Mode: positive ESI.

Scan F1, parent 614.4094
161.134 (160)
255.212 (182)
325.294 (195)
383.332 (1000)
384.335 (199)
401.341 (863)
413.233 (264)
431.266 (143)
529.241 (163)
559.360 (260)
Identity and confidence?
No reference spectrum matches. No confident formula. Retention time: 284 s.

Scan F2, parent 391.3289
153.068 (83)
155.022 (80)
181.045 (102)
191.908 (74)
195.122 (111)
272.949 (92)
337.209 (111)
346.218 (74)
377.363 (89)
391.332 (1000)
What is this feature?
Composition C22H44N2NaO2+; not identified further. Another ion of the same compound would help confirm this. Retention time: 399 s.

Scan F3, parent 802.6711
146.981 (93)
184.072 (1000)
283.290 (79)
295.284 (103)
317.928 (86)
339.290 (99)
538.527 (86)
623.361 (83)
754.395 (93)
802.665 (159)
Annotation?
A weak lead: PC O-38:1, C46H92NO7P, [M+H]+. Retention time: 414 s.
Peak formulas, by exact mass: 802.665: C46H93NO7P+ precursor; 339.290: C21H39O3+; 184.072: C5H15NO4P+

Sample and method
Sample origin: Homo sapiens
MS platform: impact
Study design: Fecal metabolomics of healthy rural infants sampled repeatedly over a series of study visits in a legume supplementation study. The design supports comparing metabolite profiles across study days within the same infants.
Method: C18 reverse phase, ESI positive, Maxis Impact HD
Time: day 2
Clinical group: healthy
Extract: ethanol-water (9:1)
Material: feces
Study: Malawi Legume Study
Keywords: Stool, metabolomics
Accession: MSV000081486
